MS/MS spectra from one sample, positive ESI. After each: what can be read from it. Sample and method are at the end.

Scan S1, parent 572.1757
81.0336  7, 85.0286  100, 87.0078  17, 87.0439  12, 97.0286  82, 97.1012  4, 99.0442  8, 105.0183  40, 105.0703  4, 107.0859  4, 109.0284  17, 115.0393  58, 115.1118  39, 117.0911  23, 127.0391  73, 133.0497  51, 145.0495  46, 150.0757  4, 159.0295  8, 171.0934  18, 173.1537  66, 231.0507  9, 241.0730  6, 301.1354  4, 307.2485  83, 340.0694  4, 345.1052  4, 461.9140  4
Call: Peaks explained: 173.1537 C10H21O2+, 127.0391 C6H7O3+, 97.0286 C5H5O2+, 85.0286 C4H5O2+. Ion formula probably C28H30NO12+. Retention 225 s.
Ranked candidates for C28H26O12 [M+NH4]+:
  0.28 COc1cc2c3c(ccc(-c4ccccc4)c3c1OC1OC(COC(=O)CC(=O)O)C(O)C(O)C1O)C(=O)OC2
  0.72 something else

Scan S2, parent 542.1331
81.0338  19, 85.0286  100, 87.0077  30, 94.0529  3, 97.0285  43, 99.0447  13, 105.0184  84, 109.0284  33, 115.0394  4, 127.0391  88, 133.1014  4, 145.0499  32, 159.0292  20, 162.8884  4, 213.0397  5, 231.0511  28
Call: Small ions: 127.0391 C6H7O3+, 105.0184 C3H5O4+, 85.0286 C4H5O2+. Retention 213 s.

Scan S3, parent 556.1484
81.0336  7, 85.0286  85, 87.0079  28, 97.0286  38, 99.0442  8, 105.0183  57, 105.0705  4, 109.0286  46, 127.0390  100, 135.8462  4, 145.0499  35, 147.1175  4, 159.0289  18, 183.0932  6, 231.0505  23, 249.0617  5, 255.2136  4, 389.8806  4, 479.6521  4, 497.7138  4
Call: Small ions: 127.0390 C6H7O3+, 105.0183 C3H5O4+, 85.0286 C4H5O2+. Retention 220 s.

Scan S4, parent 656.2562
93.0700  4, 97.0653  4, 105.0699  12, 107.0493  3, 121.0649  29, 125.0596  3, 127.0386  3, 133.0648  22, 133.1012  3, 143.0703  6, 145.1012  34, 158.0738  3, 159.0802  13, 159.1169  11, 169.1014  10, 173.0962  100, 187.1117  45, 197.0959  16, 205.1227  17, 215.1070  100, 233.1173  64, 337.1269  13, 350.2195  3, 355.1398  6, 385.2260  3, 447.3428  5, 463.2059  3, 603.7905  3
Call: Tentative formulas, best first: C30H42NO15+ 0.86. The first would be C30H38O15 as [M+NH4]+. Under C30H42NO15+: assigned ions: 233.1173 C14H17O3+, 215.1070 C14H15O2+, 187.1117 C13H15O+, 173.0962 C12H13O+. Retention 201 s.

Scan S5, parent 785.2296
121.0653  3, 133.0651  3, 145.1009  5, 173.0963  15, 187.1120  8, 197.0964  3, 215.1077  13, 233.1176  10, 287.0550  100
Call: Fragments: 287.0550 C15H11O6+, 233.1176 C14H17O3+, 215.1077 C14H15O2+, 187.1120 C13H15O+, 173.0963 C12H13O+, 145.1009 C11H13+. Ion formula probably C38H41O18+. Retention 222 s.
Ranked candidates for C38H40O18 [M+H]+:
  0.10 C=C(C=CCc1ccc(O)c(O)c1)OC1C(CO)OC(OCC2OC(Oc3cc(O)c4c(=O)cc(-c5ccc(O)c(O)c5)oc4c3)C(O)C(O)C2O)C(O)C1O
  0.04 COc1cc(C=CC(=O)OCC2OC(Oc3c(-c4ccc(O)cc4)oc4cc(OC5OC(C)C(O)C(O)C5O)cc(O)c4c3=O)C(O)C(O)C2O)cc(C)c1O
  0.86 something else

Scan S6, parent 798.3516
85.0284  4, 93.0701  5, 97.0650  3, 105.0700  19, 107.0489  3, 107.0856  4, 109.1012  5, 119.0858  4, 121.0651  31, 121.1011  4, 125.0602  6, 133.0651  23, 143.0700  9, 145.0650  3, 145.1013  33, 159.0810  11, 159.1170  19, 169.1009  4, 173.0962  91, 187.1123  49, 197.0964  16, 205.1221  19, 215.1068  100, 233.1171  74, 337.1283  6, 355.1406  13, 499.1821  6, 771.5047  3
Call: Main product ions: 233.1171 C14H17O3+, 215.1068 C14H15O2+, 187.1123 C13H15O+, 173.0962 C12H13O+. Ion formula probably C38H56NO17+. Retention 201 s.

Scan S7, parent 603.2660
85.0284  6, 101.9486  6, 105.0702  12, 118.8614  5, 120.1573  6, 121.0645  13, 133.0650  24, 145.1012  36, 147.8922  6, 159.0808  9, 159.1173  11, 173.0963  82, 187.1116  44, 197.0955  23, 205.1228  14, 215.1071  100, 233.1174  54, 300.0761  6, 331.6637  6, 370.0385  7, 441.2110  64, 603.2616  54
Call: Tentative formulas, best first: C28H43O14+ 0.79. The first would be C28H42O14 as [M+H]+. Under C28H43O14+: fragment formulas: 441.2110 C22H33O9+, 215.1071 C14H15O2+, 173.0963 C12H13O+. Retention 201 s.

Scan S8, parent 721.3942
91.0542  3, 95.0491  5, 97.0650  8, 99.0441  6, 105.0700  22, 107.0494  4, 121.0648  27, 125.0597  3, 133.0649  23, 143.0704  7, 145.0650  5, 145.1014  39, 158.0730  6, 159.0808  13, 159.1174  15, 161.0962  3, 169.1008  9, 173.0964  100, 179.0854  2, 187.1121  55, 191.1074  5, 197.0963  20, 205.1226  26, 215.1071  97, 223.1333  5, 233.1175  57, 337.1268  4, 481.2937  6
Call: Tentative formulas, best first: C42H57O10+ 0.61; C35H62O13P+ 0.12. The first would be C42H56O10 as [M+H]+. Under C42H57O10+: main product ions: 233.1175 C14H17O3+, 215.1071 C14H15O2+, 173.0964 C12H13O+. Retention 223 s.

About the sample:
Organism or sample type: Cucumis melo (melon)
Acquired on: Q Exactive
Treatment: co-inoculation Pseudomonas chlororaphis 1606 + Bacillus subtilis triple mutant
Material: leaves
Time: 5 days
Dataset: bacterized leaves
